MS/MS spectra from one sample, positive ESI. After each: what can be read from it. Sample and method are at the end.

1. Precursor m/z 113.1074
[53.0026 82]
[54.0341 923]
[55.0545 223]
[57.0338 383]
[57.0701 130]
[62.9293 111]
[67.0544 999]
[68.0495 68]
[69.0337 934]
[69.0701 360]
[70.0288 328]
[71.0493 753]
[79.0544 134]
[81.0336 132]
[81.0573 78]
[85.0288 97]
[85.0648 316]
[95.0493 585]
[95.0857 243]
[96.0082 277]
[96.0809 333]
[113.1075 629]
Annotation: Likely formula C6H12N2 ([M+H]+, ion C6H13N2+). Elutes at 320 s.

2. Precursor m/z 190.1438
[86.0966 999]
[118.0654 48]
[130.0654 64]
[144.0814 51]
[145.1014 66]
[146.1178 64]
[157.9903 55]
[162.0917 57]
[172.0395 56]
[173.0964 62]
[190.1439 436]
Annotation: Low-mass fragments fit 146.1178 C7H16NO2+, 86.0966 C5H12N+. No formula scored well. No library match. Elutes at 326 s.

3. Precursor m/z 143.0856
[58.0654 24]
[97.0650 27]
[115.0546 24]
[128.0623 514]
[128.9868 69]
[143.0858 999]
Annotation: Best ion formula, uncertain: C11H11+. The call may need more than this one scan. Elutes at 327 s.
Peak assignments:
- 143.0858 C11H11+ precursor
- 128.0623 C10H8+•
- 115.0546 C9H7+ (loss of C2H4)

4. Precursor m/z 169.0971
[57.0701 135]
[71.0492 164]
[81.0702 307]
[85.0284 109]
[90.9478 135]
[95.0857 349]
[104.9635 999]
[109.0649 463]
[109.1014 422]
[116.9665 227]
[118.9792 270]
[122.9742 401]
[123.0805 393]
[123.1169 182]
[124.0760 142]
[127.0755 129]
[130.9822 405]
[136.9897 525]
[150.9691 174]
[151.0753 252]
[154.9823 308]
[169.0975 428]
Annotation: Best ion formula, uncertain: C8H13N2O2+. Elutes at 360 s.

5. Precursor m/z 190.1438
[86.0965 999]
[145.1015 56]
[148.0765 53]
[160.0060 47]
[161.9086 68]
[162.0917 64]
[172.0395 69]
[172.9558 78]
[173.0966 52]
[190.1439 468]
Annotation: Likely formula C9H19NO3 ([M+H]+, ion C9H20NO3+). Class: Carboxylic acids and derivatives. Elutes at 367 s.
Peak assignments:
- 190.1439 C9H20NO3+ precursor
- 86.0965 C5H12N+
Possible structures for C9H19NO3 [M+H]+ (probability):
- CC(C)CC(NC(C)CO)C(=O)O (10%)
- CCC(C)C(NC(C)CO)C(=O)O (9%)
- something else (81%)

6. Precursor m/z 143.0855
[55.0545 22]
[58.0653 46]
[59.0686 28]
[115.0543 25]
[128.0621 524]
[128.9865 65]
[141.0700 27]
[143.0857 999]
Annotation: Best ion formula, uncertain: C11H11+. Another ion of the same compound would help confirm this. Elutes at 442 s.
Peak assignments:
- 143.0857 C11H11+ precursor
- 128.0621 C10H8+•
- 115.0543 C9H7+ (loss of C2H4)
- 55.0545 C4H7+ (loss of C7H4)

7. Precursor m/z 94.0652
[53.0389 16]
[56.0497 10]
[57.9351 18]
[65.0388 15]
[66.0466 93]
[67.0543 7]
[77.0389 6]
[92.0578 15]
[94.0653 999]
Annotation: Likely Aniline, Nc1ccccc1 or a close isomer (C6H7N, [M+H]+). Elutes at 458 s.
Peak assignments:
- 94.0653 C6H8N+ precursor
- 77.0389 C6H5+ (loss of NH3)
- 67.0543 C5H7+ (loss of HCN)
- 65.0388 C5H5+ (loss of CH3N)
- 56.0497 C3H6N+ (loss of C3H2)
- 53.0389 C4H5+ (loss of C2H3N)
Possible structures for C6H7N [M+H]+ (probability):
- Aniline, Nc1ccccc1 (43%)
- something else (57%)

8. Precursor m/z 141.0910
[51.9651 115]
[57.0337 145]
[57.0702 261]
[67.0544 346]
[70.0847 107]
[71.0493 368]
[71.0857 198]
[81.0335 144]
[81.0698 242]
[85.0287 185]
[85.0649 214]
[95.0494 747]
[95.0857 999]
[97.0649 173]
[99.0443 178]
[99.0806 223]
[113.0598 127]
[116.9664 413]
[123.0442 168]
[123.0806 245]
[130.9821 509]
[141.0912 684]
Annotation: Likely formula C8H12O2 ([M+H]+, ion C8H13O2+). Elutes at 481 s.
Peak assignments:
- 141.0912 C8H13O2+ precursor
- 123.0806 C8H11O+ (loss of H2O)
- 113.0598 C6H9O2+ (loss of C2H4)
- 99.0806 C6H11O+ (loss of C2H2O)
- 99.0443 C5H7O2+ (loss of C3H6)
- 97.0649 C6H9O+ (loss of C2H4O)
- 95.0857 C7H11+ (loss of CH2O2)
- 95.0494 C6H7O+ (loss of C2H6O)
- 85.0649 C5H9O+ (loss of C3H4O)
- 85.0287 C4H5O2+ (loss of C4H8)
- 81.0698 C6H9+ (loss of C2H4O2)
- 81.0335 C5H5O+ (loss of C3H8O)
- 71.0857 C5H11+ (loss of C3H2O2)
- 71.0493 C4H7O+ (loss of C4H6O)
- 67.0544 C5H7+ (loss of C3H6O2)
- 57.0702 C4H9+ (loss of C4H4O2)
- 57.0337 C3H5O+ (loss of C5H8O)

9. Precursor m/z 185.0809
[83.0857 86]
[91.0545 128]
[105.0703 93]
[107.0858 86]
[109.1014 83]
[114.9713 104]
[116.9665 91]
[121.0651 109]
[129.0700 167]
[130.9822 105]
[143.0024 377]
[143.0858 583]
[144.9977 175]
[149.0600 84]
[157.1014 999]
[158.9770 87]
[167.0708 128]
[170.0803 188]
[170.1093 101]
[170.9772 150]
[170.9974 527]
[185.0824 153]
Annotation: Best ion formula, uncertain: C9H13O4+. Some main peaks are unassigned, so the spectrum may be mixed. Elutes at 500 s.

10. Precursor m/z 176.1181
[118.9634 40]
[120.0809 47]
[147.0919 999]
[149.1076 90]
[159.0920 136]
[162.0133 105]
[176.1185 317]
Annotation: Likely Simpinicline, C(=CC1CCNC1)c1cncnc1 (C10H13N3, [M+H]+). Elutes at 545 s.
Peak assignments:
- 176.1185 C10H14N3+ precursor
- 159.0920 C10H11N2+ (loss of NH3)
- 149.1076 C9H13N2+ (loss of HCN)
- 147.0919 C9H11N2+ (loss of CH3N)
- 120.0809 C8H10N+ (loss of C2H4N2)
Possible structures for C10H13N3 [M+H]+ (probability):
- Simpinicline, C(=CC1CCNC1)c1cncnc1 (81%)
- something else (19%)

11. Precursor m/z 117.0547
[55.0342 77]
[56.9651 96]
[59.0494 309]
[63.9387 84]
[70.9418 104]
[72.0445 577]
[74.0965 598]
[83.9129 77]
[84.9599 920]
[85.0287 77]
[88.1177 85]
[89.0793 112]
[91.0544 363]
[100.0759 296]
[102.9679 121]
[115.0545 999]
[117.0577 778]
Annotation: Likely formula C5H8O3 ([M+H]+, ion C5H9O3+). Elutes at 562 s.

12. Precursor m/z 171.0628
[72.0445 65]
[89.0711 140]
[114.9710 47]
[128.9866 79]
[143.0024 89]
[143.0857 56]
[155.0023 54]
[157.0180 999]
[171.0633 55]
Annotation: Best ion formula, uncertain: C6H12NaO4+. The call may need more than this one scan. Some main peaks are unassigned, so the spectrum may be mixed. Elutes at 562 s.

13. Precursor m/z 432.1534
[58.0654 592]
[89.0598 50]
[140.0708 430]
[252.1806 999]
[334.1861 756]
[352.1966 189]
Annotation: Mass differences fit SO3 to 352.1966. Low-mass fragments fit 140.0708 C7H10NO2+, 89.0598 C4H9O2+, 58.0654 C3H8N+. Formula candidates: C15H30NO11S+ (100% of fragment height). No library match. Elutes at 580 s.

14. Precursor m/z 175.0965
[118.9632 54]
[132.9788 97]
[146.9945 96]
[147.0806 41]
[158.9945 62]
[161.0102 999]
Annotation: Best ion formula, uncertain: C8H15O4+. Another ion of the same compound would help confirm this. Some main peaks are unassigned, so the spectrum may be mixed. Elutes at 582 s.

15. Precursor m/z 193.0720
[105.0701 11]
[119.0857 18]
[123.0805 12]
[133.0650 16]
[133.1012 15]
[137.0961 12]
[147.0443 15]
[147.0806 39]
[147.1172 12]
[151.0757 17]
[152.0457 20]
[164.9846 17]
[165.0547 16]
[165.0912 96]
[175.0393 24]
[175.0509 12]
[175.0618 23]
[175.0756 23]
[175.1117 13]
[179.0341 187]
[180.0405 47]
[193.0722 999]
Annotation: Best ion formula, uncertain: C8H9N4O2+. Another ion of the same compound would help confirm this. Elutes at 594 s.

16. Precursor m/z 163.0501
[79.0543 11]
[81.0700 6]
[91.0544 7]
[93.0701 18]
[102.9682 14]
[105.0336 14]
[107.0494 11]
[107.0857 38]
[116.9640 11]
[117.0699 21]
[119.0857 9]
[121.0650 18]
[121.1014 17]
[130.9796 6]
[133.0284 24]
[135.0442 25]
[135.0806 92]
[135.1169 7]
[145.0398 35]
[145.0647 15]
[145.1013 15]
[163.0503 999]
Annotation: Likely formula C8H6N2O2 ([M+H]+, ion C8H7N2O2+). Elutes at 597 s.

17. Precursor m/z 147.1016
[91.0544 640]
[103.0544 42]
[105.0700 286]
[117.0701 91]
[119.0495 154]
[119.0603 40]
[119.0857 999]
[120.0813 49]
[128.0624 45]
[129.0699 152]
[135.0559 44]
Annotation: Likely formula C7H14O3 ([M+H]+, ion C7H15O3+). Elutes at 610 s.

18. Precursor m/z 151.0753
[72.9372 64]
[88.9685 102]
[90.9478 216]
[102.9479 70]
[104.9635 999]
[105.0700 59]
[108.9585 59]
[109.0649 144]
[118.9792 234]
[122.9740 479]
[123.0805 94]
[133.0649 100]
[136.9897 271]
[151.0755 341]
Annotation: Best ion formula, uncertain: C9H11O2+. Some main peaks are unassigned, so the spectrum may be mixed. Elutes at 627 s.

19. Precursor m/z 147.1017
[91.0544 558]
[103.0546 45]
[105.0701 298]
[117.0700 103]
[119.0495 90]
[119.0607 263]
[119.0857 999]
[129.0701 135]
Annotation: Likely formula C7H14O3 ([M+H]+, ion C7H15O3+). Elutes at 632 s.

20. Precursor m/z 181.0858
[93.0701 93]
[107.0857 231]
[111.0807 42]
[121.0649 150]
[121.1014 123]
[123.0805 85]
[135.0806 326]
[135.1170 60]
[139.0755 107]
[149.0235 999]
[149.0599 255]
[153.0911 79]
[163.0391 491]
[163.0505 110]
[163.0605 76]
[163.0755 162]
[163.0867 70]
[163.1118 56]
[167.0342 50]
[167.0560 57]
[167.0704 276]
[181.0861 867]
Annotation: Ion formula C10H13O3+; adduct and structure open. Elutes at 661 s.
Peak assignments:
- 181.0861 C10H13O3+ precursor
- 167.0704 C9H11O3+ (loss of CH2)
- 163.0755 C10H11O2+ (loss of H2O)
- 153.0911 C9H13O2+ (loss of CO)
- 149.0599 C9H9O2+ (loss of CH4O)
- 139.0755 C8H11O2+ (loss of C2H2O)
- 135.0806 C9H11O+ (loss of CH2O2)
- 123.0805 C8H11O+ (loss of C2H2O2)
- 121.0649 C8H9O+ (loss of C2H4O2)
- 111.0807 C7H11O+ (loss of C3H2O2)
- 107.0857 C8H11+ (loss of C2H2O3)
- 93.0701 C7H9+ (loss of C3H4O3)

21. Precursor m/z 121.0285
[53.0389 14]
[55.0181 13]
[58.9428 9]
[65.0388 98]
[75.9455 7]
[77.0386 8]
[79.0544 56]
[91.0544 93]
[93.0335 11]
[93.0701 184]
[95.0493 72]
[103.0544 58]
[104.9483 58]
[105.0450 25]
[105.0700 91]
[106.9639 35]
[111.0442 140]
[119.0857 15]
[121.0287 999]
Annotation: Ion formula C7H5O2+; adduct and structure open. Elutes at 668 s.

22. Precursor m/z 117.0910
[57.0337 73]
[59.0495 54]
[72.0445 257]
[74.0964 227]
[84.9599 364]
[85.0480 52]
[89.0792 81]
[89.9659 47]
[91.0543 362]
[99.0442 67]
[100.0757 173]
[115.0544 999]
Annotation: Likely formula C6H12O2 ([M+H]+, ion C6H13O2+). Elutes at 675 s.

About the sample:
Instrument: Q Exactive HF
Study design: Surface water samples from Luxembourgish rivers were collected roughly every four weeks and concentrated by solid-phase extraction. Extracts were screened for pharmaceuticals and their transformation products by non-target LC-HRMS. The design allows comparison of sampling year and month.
Material: river surface water
Setting: river, Luxembourg monitoring
Method: LC-HRMS Q Exactive HF, positive mode
Extract: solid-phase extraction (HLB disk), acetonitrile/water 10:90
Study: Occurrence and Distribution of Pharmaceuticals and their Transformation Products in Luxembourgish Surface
